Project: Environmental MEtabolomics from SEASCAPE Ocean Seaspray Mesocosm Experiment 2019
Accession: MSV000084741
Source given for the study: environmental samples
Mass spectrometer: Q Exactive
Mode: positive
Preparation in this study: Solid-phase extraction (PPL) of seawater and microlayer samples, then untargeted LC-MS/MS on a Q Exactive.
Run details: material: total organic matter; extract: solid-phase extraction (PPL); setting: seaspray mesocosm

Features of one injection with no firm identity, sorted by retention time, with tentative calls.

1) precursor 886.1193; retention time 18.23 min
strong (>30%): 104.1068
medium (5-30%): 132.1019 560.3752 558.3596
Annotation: Fragments with one fitting formula: 132.1019 C6H14NO2+, 104.1068 C5H14NO+. Commonly read as 104.1068 (choline), though other structures fit. No formula scored well. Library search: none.

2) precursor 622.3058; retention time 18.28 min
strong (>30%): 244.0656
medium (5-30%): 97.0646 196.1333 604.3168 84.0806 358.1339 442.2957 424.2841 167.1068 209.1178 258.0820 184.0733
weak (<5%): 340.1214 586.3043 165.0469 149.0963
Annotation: Fragments with one fitting formula: 167.1068 C10H15O2+, 97.0646 C6H9O+, 84.0806 C5H10N+. Commonly read as 84.0806 (lysine or pipecolate immonium), though other structures fit. No formula scored well. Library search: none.

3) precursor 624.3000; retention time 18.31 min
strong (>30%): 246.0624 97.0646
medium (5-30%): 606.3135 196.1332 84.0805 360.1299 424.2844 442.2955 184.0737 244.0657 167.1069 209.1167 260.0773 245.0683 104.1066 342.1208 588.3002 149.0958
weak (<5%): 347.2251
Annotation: Fragments with one fitting formula: 167.1069 C10H15O2+, 149.0958 C10H13O+, 104.1066 C5H14NO+, 97.0646 C6H9O+, 84.0805 C5H10N+. Commonly read as 84.0805 (lysine or pipecolate immonium), though other structures fit. No formula scored well. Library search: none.

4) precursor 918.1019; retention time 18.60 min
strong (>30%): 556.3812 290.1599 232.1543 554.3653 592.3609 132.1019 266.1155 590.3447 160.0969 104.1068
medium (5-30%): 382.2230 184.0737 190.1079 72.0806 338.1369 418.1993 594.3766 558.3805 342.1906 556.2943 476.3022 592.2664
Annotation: Fragments with one fitting formula: 160.0969 C7H14NO3+, 132.1019 C6H14NO2+, 104.1068 C5H14NO+, 72.0806 C4H10N+. Commonly read as 104.1068 (choline), though other structures fit. No formula scored well. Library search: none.

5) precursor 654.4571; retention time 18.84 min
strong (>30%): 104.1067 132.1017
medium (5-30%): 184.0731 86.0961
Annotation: Fragments with one fitting formula: 132.1017 C6H14NO2+, 104.1067 C5H14NO+, 86.0961 C5H12N+. Commonly read as 104.1067 (choline), though other structures fit. No formula scored well. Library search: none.

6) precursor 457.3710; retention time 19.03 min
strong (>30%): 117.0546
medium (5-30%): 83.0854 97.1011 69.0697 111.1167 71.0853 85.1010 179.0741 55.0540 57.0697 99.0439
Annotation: Candidate ion formulas, none certain: C27H53O3S+ (100% of fragment height). The first would be C27H52O3S as [M+H]+. Under C27H53O3S+: assigned ions: 179.0741 C7H15O3S+, 117.0546 C5H9O3+, 111.1167 C8H15+, 99.0439 C5H7O2+, 97.1011 C7H13+, 85.1010 C6H13+, 83.0854 C6H11+, 71.0853 C5H11+, 69.0697 C5H9+, 57.0697 C4H9+, 55.0540 C4H7+. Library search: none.

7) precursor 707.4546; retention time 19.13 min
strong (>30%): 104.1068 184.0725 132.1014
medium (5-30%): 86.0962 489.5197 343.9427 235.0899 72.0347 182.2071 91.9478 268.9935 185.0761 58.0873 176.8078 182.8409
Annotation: Fragments with one fitting formula: 132.1014 C6H14NO2+, 104.1068 C5H14NO+, 86.0962 C5H12N+. Commonly read as 104.1068 (choline), though other structures fit. No formula scored well. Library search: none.

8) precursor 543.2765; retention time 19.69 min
strong (>30%): 126.0220 [C2H8NO3S+] 390.2676 [C20H40NO4S+] 265.2529 [C18H33O+]
medium (5-30%): 247.2424 [C18H31+] 372.2570 [C20H38NO3S+] 123.1169 [C9H15+] 97.1010 [C7H13+] 83.0855 [C6H11+] 111.1165 [C8H15+] 109.1011 [C8H13+] 81.0697 [C6H9+] 135.1169 [C10H15+] 95.0856 [C7H11+] 163.1485 [C12H19+] 69.0698 [C5H9+] 149.1326 [C11H17+] 125.1322 [C9H17+] 151.1478 [C11H19+]
weak (<5%): 125.0954 [C8H13O+] 137.1322 [C10H17+] 191.1788 [C14H23+]
Annotation: Likely formula C23H46N2O8S2 ([M+H]+, ion C23H47N2O8S2+).

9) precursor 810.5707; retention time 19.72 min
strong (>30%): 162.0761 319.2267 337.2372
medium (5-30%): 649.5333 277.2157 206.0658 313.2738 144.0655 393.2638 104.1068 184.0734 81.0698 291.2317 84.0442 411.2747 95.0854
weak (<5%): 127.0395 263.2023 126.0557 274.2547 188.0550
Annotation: Fragments with one fitting formula: 162.0761 C6H12NO4+, 144.0655 C6H10NO3+, 104.1068 C5H14NO+, 95.0854 C7H11+, 84.0442 C4H6NO+, 81.0698 C6H9+. No formula scored well. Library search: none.

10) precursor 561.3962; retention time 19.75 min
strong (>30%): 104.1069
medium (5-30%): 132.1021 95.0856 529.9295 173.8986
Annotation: Composition C28H58NaO9+; not identified further. Another ion of the same compound would help confirm this.

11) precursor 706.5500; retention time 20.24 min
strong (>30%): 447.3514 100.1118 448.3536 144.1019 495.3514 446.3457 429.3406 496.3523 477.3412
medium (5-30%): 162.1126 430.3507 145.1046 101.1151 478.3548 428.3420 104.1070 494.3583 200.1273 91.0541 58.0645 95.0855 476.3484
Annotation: Fragments with one fitting formula: 162.1126 C7H16NO3+, 144.1019 C7H14NO2+, 104.1070 C5H14NO+, 100.1118 C6H14N+, 95.0855 C7H11+, 91.0541 C7H7+, 58.0645 C3H8N+. Commonly read as 104.1070 (choline), though other structures fit. No formula scored well. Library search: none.

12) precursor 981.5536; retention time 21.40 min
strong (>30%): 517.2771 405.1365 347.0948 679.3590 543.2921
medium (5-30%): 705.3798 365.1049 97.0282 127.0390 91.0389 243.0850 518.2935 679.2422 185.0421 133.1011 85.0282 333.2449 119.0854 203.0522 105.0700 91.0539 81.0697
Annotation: Fragments with one fitting formula: 133.1011 C10H13+, 127.0390 C6H7O3+, 119.0854 C9H11+, 105.0700 C8H9+, 97.0282 C5H5O2+, 91.0539 C7H7+, 91.0389 C3H7O3+, 85.0282 C4H5O2+, 81.0697 C6H9+. No formula scored well. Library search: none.

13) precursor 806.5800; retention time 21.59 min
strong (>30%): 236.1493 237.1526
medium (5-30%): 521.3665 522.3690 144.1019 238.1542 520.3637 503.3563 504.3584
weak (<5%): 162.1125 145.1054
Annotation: Ion formula probably C50H78NO7+.

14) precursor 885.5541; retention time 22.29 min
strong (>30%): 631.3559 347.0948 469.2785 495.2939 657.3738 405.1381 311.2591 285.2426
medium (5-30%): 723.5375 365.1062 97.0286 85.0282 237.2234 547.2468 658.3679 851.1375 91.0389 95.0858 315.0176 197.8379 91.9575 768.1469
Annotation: Fragments with one fitting formula: 97.0286 C5H5O2+, 95.0858 C7H11+, 91.0389 C3H7O3+, 85.0282 C4H5O2+. No formula scored well. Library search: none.

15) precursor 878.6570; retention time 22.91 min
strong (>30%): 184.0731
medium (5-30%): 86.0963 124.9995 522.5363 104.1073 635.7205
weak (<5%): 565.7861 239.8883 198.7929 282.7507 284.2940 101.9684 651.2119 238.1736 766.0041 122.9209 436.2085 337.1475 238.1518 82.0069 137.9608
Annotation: Fragments with one fitting formula: 104.1073 C5H14NO+, 86.0963 C5H12N+. No formula scored well. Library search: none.

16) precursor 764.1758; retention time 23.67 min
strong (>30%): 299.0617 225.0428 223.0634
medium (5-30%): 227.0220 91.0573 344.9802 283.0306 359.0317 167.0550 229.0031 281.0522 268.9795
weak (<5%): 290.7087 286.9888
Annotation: Likely siloxane background ion.

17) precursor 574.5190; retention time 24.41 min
strong (>30%): 262.2527 [C18H32N+]
medium (5-30%): 280.2630 [C18H34NO+] 294.2793 [C19H36NO+] 510.5042 [C36H64N+ (CH2O2 + H2O lost)] 250.2530 [C17H32N+] 95.0854 [C7H11+] 81.0697 [C6H9+] 119.0855 [C9H11+] 94.0649 [C6H8N+] 109.1009 [C8H13+] 93.0702 [C7H9+]
weak (<5%): 133.1013 [C10H13+] 121.1015 [C9H13+] 245.2285
Annotation: Tentatively the lipid Cer 37:4;O2 (C37H67NO3, [M+H]+).

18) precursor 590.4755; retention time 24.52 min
strong (>30%): 348.2508 [C19H35NNaO3+]
medium (5-30%): 366.2672 533.4697
weak (<5%): 218.9741 97.0356 294.8875 57.0370 207.1216 218.1964
Annotation: Likely formula C34H65NO5 ([M+Na]+, ion C34H65NNaO5+). This scan alone may not settle the call.
Structure candidates for C34H65NO5 [M+Na]+, most likely first: CC(C)CCCCCCCCCCCC(=O)OC(CCCCCCCCCCCC(C)C)CC(=O)NCC(=O)O, p=44% | NAGly 15:0/17:0, CCCCCCCCCCCCCCC(=O)OC(CCCCCCCC)CCCCCCCC(=O)NCC(=O)O, p=14% | CCCCCCCCCCCCCCC(CC(=O)NCC(=O)O)OC(=O)CCCCCCCCCCCC(C)C, p=4% | something else, p=38%

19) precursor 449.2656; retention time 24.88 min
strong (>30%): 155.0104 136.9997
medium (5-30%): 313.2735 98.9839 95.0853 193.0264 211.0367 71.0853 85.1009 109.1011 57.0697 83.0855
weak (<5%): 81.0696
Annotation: Fragments with one fitting formula: 109.1011 C8H13+, 95.0853 C7H11+, 85.1009 C6H13+, 83.0855 C6H11+, 71.0853 C5H11+, 57.0697 C4H9+. Candidate ion formulas, none certain: C22H42O7P+ (95% of fragment height). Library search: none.

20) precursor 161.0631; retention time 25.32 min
strong (>30%): 161.0630 [C7H13O2S+ (precursor)] 99.0439 [C5H7O2+ (C2H6S lost)]
medium (5-30%): 71.0490 [C4H7O+ (C3H6OS lost)] 133.1012 105.0696
weak (<5%): 61.0105 [C2H5S+] 133.0649 119.0855
Annotation: Ion formula probably C7H13O2S+. This spectrum alone may not be enough to confirm it.
